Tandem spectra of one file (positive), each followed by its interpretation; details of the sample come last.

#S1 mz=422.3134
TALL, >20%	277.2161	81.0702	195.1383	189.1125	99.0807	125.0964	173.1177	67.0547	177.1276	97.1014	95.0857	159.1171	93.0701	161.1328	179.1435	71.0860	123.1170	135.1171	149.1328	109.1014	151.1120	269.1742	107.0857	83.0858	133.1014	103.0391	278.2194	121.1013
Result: Probably MG 18:1;O3, C21H40O7, as [M+NH4]+. Estimated probability 0.84. Observed at 3.7 min.
Fragment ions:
  277.2161: C18H29O2+
  195.1383: C12H19O2+
  189.1125: C9H17O4+
  179.1435: C12H19O+
  177.1276: C12H17O+
  173.1177: C9H17O3+
  161.1328: C12H17+
  159.1171: C12H15+
  151.1120: C10H15O+
  149.1328: C11H17+
  135.1171: C10H15+
  133.1014: C10H13+
  125.0964: C8H13O+
  123.1170: C9H15+
  109.1014: C8H13+
  107.0857: C8H11+
  103.0391: C4H7O3+
  99.0807: C6H11O+
  97.1014: C7H13+
  95.0857: C7H11+
  93.0701: C7H9+
  83.0858: C6H11+
  81.0702: C6H9+
  71.0860: C5H11+
  67.0547: C5H7+

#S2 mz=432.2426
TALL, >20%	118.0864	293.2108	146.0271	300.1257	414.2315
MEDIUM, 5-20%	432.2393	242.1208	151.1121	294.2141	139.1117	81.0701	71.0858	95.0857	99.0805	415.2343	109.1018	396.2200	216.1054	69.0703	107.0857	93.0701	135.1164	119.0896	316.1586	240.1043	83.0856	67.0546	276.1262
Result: Ion formula probably C21H38NO6S+. A better scan would help confirm this. Estimated probability 0.71. Observed at 3.6 min.
Fragment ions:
  432.2393: precursor
  414.2315: C21H36NO5S+ (H2O lost)
  396.2200: C21H34NO4S+ (2 H2O lost)
  316.1586: C15H26NO4S+
  300.1257: C14H22NO4S+
  293.2108: C18H29O3+
  276.1262: C12H22NO4S+
  242.1208: C12H20NO2S+
  240.1043: C12H18NO2S+
  216.1054: C10H18NO2S+
  151.1121: C10H15O+
  146.0271: C5H8NO2S+
  139.1117: C9H15O+
  135.1164: C10H15+
  118.0864: C5H12NO2+
  109.1018: C8H13+
  107.0857: C8H11+
  99.0805: C6H11O+
  95.0857: C7H11+
  93.0701: C7H9+
  83.0856: C6H11+
  81.0701: C6H9+
  71.0858: C5H11+
  69.0703: C5H9+
  67.0546: C5H7+

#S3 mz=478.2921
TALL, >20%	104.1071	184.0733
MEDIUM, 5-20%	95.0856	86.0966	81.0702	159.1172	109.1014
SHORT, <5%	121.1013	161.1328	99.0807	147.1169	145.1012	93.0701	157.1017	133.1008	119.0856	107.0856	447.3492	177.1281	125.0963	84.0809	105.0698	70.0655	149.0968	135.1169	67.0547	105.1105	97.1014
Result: A weak lead: LPC 15:2, C23H44NO7P, [M+H]+. A better scan would help confirm this. Estimated probability 0.77. Observed at 3.6 min.
Fragment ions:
  184.0733: C5H15NO4P+
  161.1328: C12H17+
  159.1172: C12H15+
  109.1014: C8H13+
  104.1071: C5H14NO+
  99.0807: C6H11O+
  95.0856: C7H11+
  86.0966: C5H12N+
  81.0702: C6H9+

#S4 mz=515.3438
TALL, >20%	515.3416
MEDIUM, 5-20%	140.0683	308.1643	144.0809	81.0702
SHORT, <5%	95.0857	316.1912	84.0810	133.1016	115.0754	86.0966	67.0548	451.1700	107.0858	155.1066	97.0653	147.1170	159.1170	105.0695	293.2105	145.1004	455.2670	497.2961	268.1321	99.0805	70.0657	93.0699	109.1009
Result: Fragments with one fitting formula: 159.1170 C12H15+, 147.1170 C11H15+, 145.1004 C11H13+, 144.0809 C10H10N+, 133.1016 C10H13+, 109.1009 C8H13+, 107.0858 C8H11+, 105.0695 C8H9+, 97.0653 C6H9O+, 95.0857 C7H11+, 93.0699 C7H9+, 86.0966 C5H12N+, 84.0810 C5H10N+, 81.0702 C6H9+, 70.0657 C4H8N+, 67.0548 C5H7+. Often a marker: 86.0966 (leucine or isoleucine immonium), 84.0810 (lysine or pipecolate immonium), 70.0657 (proline immonium); isomers are possible. No formula scored well. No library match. Observed at 3.6 min.

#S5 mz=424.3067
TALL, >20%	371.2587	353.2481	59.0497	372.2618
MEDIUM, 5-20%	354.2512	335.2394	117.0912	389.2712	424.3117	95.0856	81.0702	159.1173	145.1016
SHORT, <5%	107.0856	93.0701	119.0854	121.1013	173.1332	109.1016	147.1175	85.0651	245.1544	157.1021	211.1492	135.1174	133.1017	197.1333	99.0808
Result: [M+NH4]+ of C24H38O5; probably 3-Dehydrocholic acid, CC(CCC(=O)O)C1CCC2C3C(O)CC4CC(=O)CCC4(C)C3CC(O)C12C or a near isomer. Class: Steroids and steroid derivatives. Estimated probability 0.85. Observed at 3.7 min.
Fragment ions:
  389.2712: C24H37O4+ (H2O + NH3 lost)
  371.2587: C24H35O3+ (2 H2O + NH3 lost)
  353.2481: C24H33O2+ (H9NO3 lost)
  159.1173: C12H15+
  145.1016: C11H13+
  117.0912: C6H13O2+
  107.0856: C8H11+
  95.0856: C7H11+
  93.0701: C7H9+
  81.0702: C6H9+
  59.0497: C3H7O+
Chance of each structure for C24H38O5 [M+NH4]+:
  3-Dehydrocholic acid, CC(CCC(=O)O)C1CCC2C3C(O)CC4CC(=O)CCC4(C)C3CC(O)C12C 0.38
  something else 0.62

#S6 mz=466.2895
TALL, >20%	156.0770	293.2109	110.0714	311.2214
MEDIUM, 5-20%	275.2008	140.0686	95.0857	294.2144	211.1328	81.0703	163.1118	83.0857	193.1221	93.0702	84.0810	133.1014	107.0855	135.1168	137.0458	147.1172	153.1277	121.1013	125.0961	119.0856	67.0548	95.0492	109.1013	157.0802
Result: Ion formula probably C24H40N3O6+. Estimated probability 0.53. Observed at 3.6 min.
Fragment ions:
  311.2214: C18H31O4+
  293.2109: C18H29O3+
  275.2008: C18H27O2+
  211.1328: C12H19O3+
  193.1221: C12H17O2+
  163.1118: C11H15O+
  156.0770: C6H10N3O2+
  153.1277: C10H17O+
  147.1172: C11H15+
  135.1168: C10H15+
  133.1014: C10H13+
  125.0961: C8H13O+
  119.0856: C9H11+
  110.0714: C5H8N3+
  109.1013: C8H13+
  107.0855: C8H11+
  95.0857: C7H11+
  95.0492: C6H7O+
  93.0702: C7H9+
  84.0810: C5H10N+
  83.0857: C6H11+
  81.0703: C6H9+
  67.0548: C5H7+

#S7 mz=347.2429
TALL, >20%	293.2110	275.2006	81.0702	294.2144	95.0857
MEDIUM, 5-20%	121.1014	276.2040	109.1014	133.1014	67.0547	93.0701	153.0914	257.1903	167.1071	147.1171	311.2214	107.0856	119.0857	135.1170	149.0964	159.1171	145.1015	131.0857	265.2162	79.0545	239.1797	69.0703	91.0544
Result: C18H35O6+; most likely C18H34O6 as [M+H]+. No structure assigned. Class: Fatty Acyls. Estimated probability 1.00. Observed at 3.7 min.
Fragment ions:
  311.2214: C18H31O4+ (2 H2O lost)
  293.2110: C18H29O3+ (3 H2O lost)
  275.2006: C18H27O2+ (H8O4 lost)
  265.2162: C17H29O2+ (CH6O4 lost)
  257.1903: C18H25O+ (H10O5 lost)
  167.1071: C10H15O2+
  159.1171: C12H15+
  153.0914: C9H13O2+
  149.0964: C10H13O+
  147.1171: C11H15+
  145.1015: C11H13+
  135.1170: C10H15+
  133.1014: C10H13+
  131.0857: C10H11+
  119.0857: C9H11+
  109.1014: C8H13+
  107.0856: C8H11+
  95.0857: C7H11+
  93.0701: C7H9+
  91.0544: C7H7+
  81.0702: C6H9+
  79.0545: C6H7+
  69.0703: C5H9+
  67.0547: C5H7+
Chance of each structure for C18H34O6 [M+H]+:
  Phloionic acid, O=C(O)CCCCCCCC(O)C(O)CCCCCCCC(=O)O 0.30
  something else 0.70

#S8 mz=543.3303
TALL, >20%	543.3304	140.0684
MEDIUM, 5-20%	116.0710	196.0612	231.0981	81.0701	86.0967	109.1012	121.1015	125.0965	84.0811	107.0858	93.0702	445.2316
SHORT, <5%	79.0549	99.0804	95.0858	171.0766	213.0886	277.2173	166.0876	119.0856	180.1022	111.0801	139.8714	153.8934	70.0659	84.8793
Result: Fragments with one fitting formula: 171.0766 C7H11N2O3+, 125.0965 C8H13O+, 119.0856 C9H11+, 116.0710 C5H10NO2+, 109.1012 C8H13+, 107.0858 C8H11+, 95.0858 C7H11+, 93.0702 C7H9+, 86.0967 C5H12N+, 84.0811 C5H10N+, 81.0701 C6H9+, 79.0549 C6H7+, 70.0659 C4H8N+. Often a marker: 86.0967 (leucine or isoleucine immonium); isomers are possible. No formula scored well. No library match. Observed at 3.6 min.

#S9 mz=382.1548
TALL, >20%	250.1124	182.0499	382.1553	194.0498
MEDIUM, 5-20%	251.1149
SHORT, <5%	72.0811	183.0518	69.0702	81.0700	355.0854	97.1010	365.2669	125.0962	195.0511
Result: [M+H]+ of C16H23N5O4S, probably CSc1nc(NCC=C(C)C)c2ncn(C3OC(CO)C(O)C3O)c2n1. Class: Purine nucleosides. Estimated probability 0.75. Observed at 3.7 min.
Fragment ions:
  382.1553: precursor
  250.1124: C11H16N5S+
  194.0498: C7H8N5S+
  182.0499: C6H8N5S+
Chance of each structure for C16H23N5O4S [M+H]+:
  CSc1nc(NCC=C(C)C)c2ncn(C3OC(CO)C(O)C3O)c2n1 0.75
  something else 0.25

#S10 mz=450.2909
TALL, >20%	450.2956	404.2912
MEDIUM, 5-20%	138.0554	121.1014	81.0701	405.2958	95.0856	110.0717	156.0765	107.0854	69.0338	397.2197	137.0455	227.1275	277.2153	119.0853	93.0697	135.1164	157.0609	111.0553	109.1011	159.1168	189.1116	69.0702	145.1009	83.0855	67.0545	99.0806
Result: Fragments with one fitting formula: 159.1168 C12H15+, 157.0609 C6H9N2O3+, 156.0765 C6H10N3O2+, 145.1009 C11H13+, 138.0554 C7H8NO2+, 135.1164 C10H15+, 119.0853 C9H11+, 111.0553 C5H7N2O+, 109.1011 C8H13+, 107.0854 C8H11+, 95.0856 C7H11+, 93.0697 C7H9+, 83.0855 C6H11+, 81.0701 C6H9+, 69.0702 C5H9+, 69.0338 C4H5O+, 67.0545 C5H7+. No formula scored well. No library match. Observed at 3.7 min.

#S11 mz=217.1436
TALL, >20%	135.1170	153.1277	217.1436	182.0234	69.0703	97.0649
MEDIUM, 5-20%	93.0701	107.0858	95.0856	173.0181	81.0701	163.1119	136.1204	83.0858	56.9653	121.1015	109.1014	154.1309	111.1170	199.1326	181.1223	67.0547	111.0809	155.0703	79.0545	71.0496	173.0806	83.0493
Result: Tentatively Undecanedioic acid, O=C(O)CCCCCCCCCC(=O)O (C11H20O4, [M+H]+). Estimated probability 0.64. Observed at 3.6 min.
Fragment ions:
  217.1436: precursor
  199.1326: C11H19O3+ (H2O lost)
  181.1223: C11H17O2+ (2 H2O lost)
  173.0806: C8H13O4+ (C3H8 lost)
  163.1119: C11H15O+ (3 H2O lost)
  155.0703: C8H11O3+ (C3H10O lost)
  153.1277: C10H17O+ (CH2O2 + H2O lost)
  135.1170: C10H15+ (CH6O4 lost)
  111.1170: C8H15+
  111.0809: C7H11O+
  109.1014: C8H13+
  107.0858: C8H11+
  97.0649: C6H9O+
  95.0856: C7H11+
  93.0701: C7H9+
  83.0858: C6H11+
  83.0493: C5H7O+
  81.0701: C6H9+
  79.0545: C6H7+
  71.0496: C4H7O+
  69.0703: C5H9+
  67.0547: C5H7+
Chance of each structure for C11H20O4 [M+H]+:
  Undecanedioic acid, O=C(O)CCCCCCCCCC(=O)O 0.64
  something else 0.36

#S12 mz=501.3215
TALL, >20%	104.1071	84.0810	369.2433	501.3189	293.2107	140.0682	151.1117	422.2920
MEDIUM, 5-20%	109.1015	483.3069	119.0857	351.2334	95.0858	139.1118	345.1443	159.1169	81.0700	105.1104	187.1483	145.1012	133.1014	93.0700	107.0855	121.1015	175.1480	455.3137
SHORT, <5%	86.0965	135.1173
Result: Fragments with one fitting formula: 159.1169 C12H15+, 145.1012 C11H13+, 133.1014 C10H13+, 119.0857 C9H11+, 109.1015 C8H13+, 107.0855 C8H11+, 104.1071 C5H14NO+, 95.0858 C7H11+, 93.0700 C7H9+, 84.0810 C5H10N+, 81.0700 C6H9+. Often a marker: 104.1071 (choline), 84.0810 (lysine or pipecolate immonium); isomers are possible. Candidate ion formulas, none certain: C31H41N4O2+ 0.21. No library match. Observed at 3.6 min.

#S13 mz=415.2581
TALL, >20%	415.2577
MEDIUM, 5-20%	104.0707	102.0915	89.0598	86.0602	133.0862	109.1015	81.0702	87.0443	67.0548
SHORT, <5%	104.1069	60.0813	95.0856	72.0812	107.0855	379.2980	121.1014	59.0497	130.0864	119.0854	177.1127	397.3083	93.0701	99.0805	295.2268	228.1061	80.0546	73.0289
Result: Ion formula probably C24H35N2O4+. A better scan would help confirm this. Estimated probability 0.71. Observed at 3.6 min.
Fragment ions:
  415.2577: precursor
  295.2268: C18H31O3+
  130.0864: C6H12NO2+
  119.0854: C9H11+
  109.1015: C8H13+
  107.0855: C8H11+
  104.1069: C5H14NO+
  104.0707: C4H10NO2+
  102.0915: C5H12NO+
  99.0805: C6H11O+
  95.0856: C7H11+
  93.0701: C7H9+
  87.0443: C4H7O2+
  86.0602: C4H8NO+
  81.0702: C6H9+
  73.0289: C3H5O2+
  72.0812: C4H10N+
  67.0548: C5H7+
  60.0813: C3H10N+
  59.0497: C3H7O+

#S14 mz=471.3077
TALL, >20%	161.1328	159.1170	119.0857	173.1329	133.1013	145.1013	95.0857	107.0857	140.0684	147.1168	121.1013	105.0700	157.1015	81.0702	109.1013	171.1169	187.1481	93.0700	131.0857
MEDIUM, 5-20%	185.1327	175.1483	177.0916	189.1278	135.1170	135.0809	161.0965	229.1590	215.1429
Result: C29H43O5+; most likely C29H42O5 as [M+H]+. No structure assigned. Estimated probability 0.86. Observed at 3.6 min.
Fragment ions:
  229.1590: C16H21O+
  215.1429: C15H19O+
  189.1278: C13H17O+
  187.1481: C14H19+
  185.1327: C14H17+
  177.0916: C11H13O2+
  175.1483: C13H19+
  173.1329: C13H17+
  171.1169: C13H15+
  161.1328: C12H17+
  161.0965: C11H13O+
  159.1170: C12H15+
  157.1015: C12H13+
  147.1168: C11H15+
  145.1013: C11H13+
  135.1170: C10H15+
  135.0809: C9H11O+
  133.1013: C10H13+
  131.0857: C10H11+
  119.0857: C9H11+
  109.1013: C8H13+
  107.0857: C8H11+
  105.0700: C8H9+
  95.0857: C7H11+
  93.0700: C7H9+
  81.0702: C6H9+

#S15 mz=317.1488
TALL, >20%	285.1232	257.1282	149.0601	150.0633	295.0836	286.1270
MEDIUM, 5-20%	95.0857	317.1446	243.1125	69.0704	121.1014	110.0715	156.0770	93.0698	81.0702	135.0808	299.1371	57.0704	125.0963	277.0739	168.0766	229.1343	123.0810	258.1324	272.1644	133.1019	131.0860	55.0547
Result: Ion formula probably C17H21N2O4+. A better scan would help confirm this. Estimated probability 0.84. Observed at 3.6 min.
Fragment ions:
  285.1232: C16H17N2O3+ (CH4O lost)
  257.1282: C15H17N2O2+ (C2H4O2 lost)
  243.1125: C14H15N2O2+ (C3H6O2 lost)
  229.1343: C14H17N2O+ (C3H4O3 lost)
  149.0601: C9H9O2+
  135.0808: C9H11O+
  133.1019: C10H13+
  131.0860: C10H11+
  125.0963: C8H13O+
  123.0810: C8H11O+
  95.0857: C7H11+
  93.0698: C7H9+
  81.0702: C6H9+
  69.0704: C5H9+
  57.0704: C4H9+
  55.0547: C4H7+
Chance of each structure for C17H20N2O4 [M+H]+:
  CCC1=C(C)C(=O)NC1=Cc1[nH]c(C=O)c(CCC(=O)O)c1C (in silico) 0.08
  CCC1=C(C)C(=Cc2[nH]c(C=O)c(CCC(=O)O)c2C)NC1=O (in silico) 0.04
  something else 0.88

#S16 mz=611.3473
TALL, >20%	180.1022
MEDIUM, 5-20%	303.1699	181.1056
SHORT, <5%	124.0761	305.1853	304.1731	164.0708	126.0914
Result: Ion formula probably C33H47N4O7+. A better scan would help confirm this. Estimated probability 0.54. Observed at 3.7 min.
Fragment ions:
  305.1853: C17H25N2O3+
  303.1699: C17H23N2O3+
  180.1022: C10H14NO2+
  124.0761: C7H10NO+

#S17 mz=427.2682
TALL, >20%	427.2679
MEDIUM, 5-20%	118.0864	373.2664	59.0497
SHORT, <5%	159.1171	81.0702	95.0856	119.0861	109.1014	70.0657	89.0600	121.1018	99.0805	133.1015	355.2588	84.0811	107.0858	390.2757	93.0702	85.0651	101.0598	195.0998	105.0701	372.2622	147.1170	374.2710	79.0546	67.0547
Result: Fragments with one fitting formula: 159.1171 C12H15+, 147.1170 C11H15+, 133.1015 C10H13+, 119.0861 C9H11+, 118.0864 C5H12NO2+, 109.1014 C8H13+, 107.0858 C8H11+, 105.0701 C8H9+, 95.0856 C7H11+, 93.0702 C7H9+, 89.0600 C4H9O2+, 85.0651 C5H9O+, 84.0811 C5H10N+, 81.0702 C6H9+, 79.0546 C6H7+, 70.0657 C4H8N+, 67.0547 C5H7+, 59.0497 C3H7O+. Often a marker: 89.0600 (polyethylene glycol unit), 84.0811 (lysine or pipecolate immonium), 70.0657 (proline immonium); isomers are possible. No formula scored well. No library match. Observed at 3.6 min.

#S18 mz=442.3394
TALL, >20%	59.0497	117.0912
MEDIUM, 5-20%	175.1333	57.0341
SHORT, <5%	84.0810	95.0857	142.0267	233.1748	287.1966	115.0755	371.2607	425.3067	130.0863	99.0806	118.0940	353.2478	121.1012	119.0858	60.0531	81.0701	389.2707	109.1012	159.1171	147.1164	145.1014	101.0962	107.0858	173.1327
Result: [M+NH4]+ of C21H44O8, probably PPG (7), CC(O)COC(C)COC(C)COC(C)COC(C)COC(C)COC(C)CO. Class: Organooxygen compounds. Estimated probability 0.84. Observed at 3.7 min.
Fragment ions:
  175.1333: C9H19O3+
  117.0912: C6H13O2+
  95.0857: C7H11+
  59.0497: C3H7O+
  57.0341: C3H5O+
Chance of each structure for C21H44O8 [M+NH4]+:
  PPG (7), CC(O)COC(C)COC(C)COC(C)COC(C)COC(C)COC(C)CO 0.84
  CC(O)COCC(C)OCC(C)OCC(C)OCC(C)OCC(C)OCC(C)O 0.03
  something else 0.13

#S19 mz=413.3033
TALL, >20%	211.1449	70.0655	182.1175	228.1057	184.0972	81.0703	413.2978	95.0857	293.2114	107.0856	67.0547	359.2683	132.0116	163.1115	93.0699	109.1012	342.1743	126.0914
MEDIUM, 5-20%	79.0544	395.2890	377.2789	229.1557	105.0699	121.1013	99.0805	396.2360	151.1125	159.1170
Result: Ion formula probably C22H41N2O5+. Estimated probability 0.78. Observed at 3.7 min.
Fragment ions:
  413.2978: precursor
  395.2890: C22H39N2O4+ (H2O lost)
  377.2789: C22H37N2O3+ (2 H2O lost)
  359.2683: C22H35N2O2+ (3 H2O lost)
  293.2114: C18H29O3+
  229.1557: C11H21N2O3+
  211.1449: C11H19N2O2+
  184.0972: C9H14NO3+
  182.1175: C10H16NO2+
  163.1115: C11H15O+
  159.1170: C12H15+
  151.1125: C10H15O+
  126.0914: C7H12NO+
  109.1012: C8H13+
  107.0856: C8H11+
  105.0699: C8H9+
  99.0805: C6H11O+
  95.0857: C7H11+
  93.0699: C7H9+
  81.0703: C6H9+
  79.0544: C6H7+
  70.0655: C4H8N+
  67.0547: C5H7+

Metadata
Source: Mus musculus
Instrument: Q Exactive
Strain: C57BL/6N
Method: C18 UHPLC, Q Exactive, positive mode
Material: feces
Study: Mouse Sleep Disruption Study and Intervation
Keywords: Sleep Disruption
